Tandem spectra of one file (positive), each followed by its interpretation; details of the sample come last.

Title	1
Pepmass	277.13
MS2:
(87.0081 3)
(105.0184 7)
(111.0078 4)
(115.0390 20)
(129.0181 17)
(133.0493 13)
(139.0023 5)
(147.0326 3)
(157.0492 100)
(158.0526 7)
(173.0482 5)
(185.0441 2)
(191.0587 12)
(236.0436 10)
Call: Small ions: 129.0181 C5H5O4+, 115.0390 C5H7O3+, 105.0184 C3H5O4+. No confident formula. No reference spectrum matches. It comes off at 1715 s.

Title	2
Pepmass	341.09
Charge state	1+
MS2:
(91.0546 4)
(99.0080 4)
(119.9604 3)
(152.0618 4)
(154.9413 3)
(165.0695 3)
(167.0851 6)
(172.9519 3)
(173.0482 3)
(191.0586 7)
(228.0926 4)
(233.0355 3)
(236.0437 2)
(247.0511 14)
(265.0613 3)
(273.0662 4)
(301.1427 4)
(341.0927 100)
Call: Small ions: 99.0080 C4H3O3+, 91.0546 C7H7+. Possible markers: 91.0546 (benzyl or tropylium). No confident formula. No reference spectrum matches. It comes off at 1716 s.

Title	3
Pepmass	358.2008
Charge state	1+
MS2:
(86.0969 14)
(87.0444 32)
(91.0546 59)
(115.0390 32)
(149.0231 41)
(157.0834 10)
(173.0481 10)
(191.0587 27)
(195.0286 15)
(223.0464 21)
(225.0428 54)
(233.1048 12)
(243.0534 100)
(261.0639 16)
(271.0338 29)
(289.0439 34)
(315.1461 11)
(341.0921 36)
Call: Small ions: 115.0390 C5H7O3+, 91.0546 C7H7+, 87.0444 C4H7O2+. Possible markers: 91.0546 (benzyl or tropylium). No confident formula. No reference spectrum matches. It comes off at 1717 s.

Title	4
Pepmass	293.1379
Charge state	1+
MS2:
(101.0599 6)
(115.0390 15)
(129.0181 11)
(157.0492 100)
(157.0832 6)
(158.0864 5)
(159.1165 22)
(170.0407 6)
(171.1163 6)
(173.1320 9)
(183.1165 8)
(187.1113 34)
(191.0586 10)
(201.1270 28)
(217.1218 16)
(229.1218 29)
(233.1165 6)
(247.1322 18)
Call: Small ions: 173.1320 C13H17+, 171.1163 C13H15+, 159.1165 C12H15+, 157.0492 C7H9O4+, 129.0181 C5H5O4+, 115.0390 C5H7O3+, 101.0599 C5H9O2+. No confident formula. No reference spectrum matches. It comes off at 1718 s.

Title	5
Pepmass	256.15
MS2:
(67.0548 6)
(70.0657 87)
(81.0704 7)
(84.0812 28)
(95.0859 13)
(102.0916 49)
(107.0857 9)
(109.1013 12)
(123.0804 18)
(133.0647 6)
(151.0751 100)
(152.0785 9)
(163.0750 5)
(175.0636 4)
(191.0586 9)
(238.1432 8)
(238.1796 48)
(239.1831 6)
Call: Small ions: 102.0916 C5H12NO+, 95.0859 C7H11+. No confident formula. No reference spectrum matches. It comes off at 1718 s.

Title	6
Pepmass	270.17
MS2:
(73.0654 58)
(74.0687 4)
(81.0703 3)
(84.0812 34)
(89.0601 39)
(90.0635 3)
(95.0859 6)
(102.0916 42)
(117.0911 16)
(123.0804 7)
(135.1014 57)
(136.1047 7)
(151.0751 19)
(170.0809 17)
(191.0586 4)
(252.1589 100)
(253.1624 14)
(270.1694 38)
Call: Small ions: 170.0809 C8H12NO3+, 151.0751 C9H11O2+, 135.1014 C6H15O3+, 123.0804 C8H11O+, 117.0911 C6H13O2+, 102.0916 C5H12NO+, 95.0859 C7H11+. No confident formula. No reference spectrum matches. It comes off at 1722 s.

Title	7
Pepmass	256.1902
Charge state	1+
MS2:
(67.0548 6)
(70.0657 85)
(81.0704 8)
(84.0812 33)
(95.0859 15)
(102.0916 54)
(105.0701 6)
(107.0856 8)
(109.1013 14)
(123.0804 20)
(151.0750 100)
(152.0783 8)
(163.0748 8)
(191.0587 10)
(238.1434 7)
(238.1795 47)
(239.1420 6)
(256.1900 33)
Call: Small ions: 123.0804 C8H11O+, 109.1013 C8H13+, 107.0856 C8H11+, 102.0916 C5H12NO+, 95.0859 C7H11+. No confident formula. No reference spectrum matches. It comes off at 1723 s.

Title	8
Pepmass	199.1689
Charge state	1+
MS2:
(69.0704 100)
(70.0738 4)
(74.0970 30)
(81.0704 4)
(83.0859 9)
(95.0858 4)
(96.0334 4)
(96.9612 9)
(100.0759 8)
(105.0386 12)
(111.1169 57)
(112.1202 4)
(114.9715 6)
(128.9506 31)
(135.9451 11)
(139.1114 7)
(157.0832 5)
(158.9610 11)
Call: Small ions: 139.1114 C9H15O+, 111.1169 C8H15+. No confident formula. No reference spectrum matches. It comes off at 1727 s.

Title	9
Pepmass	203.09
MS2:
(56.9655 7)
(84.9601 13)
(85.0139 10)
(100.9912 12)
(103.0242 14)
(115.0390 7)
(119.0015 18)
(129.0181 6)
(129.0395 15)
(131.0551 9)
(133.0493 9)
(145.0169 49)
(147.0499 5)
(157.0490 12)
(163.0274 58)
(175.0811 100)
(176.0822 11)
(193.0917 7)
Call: Small ions: 133.0493 C5H9O4+, 129.0181 C5H5O4+, 115.0390 C5H7O3+. No confident formula. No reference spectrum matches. It comes off at 1728 s.

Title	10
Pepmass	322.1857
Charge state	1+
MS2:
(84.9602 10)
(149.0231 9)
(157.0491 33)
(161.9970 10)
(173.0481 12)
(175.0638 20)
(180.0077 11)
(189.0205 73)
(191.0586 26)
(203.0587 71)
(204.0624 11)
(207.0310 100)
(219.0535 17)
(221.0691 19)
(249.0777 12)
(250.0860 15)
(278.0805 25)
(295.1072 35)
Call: No confident formula. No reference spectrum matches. It comes off at 1730 s.

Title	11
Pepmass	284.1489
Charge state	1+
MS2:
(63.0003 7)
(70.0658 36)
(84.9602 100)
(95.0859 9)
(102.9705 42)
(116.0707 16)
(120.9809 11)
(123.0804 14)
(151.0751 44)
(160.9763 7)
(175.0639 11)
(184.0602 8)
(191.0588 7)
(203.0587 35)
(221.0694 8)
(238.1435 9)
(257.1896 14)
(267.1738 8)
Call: Small ions: 151.0751 C9H11O2+, 123.0804 C8H11O+, 116.0707 C5H10NO2+, 95.0859 C7H11+. No confident formula. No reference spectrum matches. It comes off at 1730 s.

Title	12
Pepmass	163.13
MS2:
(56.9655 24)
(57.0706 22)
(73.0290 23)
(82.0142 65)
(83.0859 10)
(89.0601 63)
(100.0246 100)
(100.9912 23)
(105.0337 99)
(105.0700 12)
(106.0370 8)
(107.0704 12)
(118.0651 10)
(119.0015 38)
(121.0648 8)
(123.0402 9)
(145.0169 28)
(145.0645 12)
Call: Small ions: 89.0601 C4H9O2+. Possible markers: 89.0601 (polyethylene glycol unit). No confident formula. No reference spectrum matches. It comes off at 1730 s.

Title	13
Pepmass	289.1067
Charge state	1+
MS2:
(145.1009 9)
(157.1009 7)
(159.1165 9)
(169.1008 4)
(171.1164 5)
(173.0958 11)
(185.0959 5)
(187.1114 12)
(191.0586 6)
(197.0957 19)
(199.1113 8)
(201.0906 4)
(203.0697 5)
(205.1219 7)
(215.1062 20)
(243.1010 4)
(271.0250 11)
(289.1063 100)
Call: Small ions: 171.1164 C13H15+, 169.1008 C13H13+, 159.1165 C12H15+, 157.1009 C12H13+, 145.1009 C11H13+. No confident formula. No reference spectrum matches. It comes off at 1731 s.

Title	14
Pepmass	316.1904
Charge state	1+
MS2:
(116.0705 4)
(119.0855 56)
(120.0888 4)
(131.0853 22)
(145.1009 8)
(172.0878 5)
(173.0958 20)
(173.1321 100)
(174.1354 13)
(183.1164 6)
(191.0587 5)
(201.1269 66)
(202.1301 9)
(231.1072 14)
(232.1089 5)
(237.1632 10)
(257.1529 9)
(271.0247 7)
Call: Small ions: 173.1321 C13H17+, 145.1009 C11H13+, 131.0853 C10H11+, 119.0855 C9H11+. No confident formula. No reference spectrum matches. It comes off at 1732 s.

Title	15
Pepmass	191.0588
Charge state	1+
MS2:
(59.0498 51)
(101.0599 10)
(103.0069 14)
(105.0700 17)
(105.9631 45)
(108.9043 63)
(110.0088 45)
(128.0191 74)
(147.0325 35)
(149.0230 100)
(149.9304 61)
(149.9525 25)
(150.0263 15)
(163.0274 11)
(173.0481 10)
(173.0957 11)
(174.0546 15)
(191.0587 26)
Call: Small ions: 101.0599 C5H9O2+. No confident formula. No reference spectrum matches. It comes off at 1732 s.

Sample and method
Sample origin: Aspergillus wentii
Instrument: Q Exactive
Study design: Fungal artificial chromosome mass spectrometry (FAC-MS) study in which Aspergillus species extracts are used to detect metabolites from heterologously expressed biosynthetic gene clusters. Runs cover A. aculeatus, A. terreus and A. wentii, four each.
Project: FAC-MS A terreus
Accession: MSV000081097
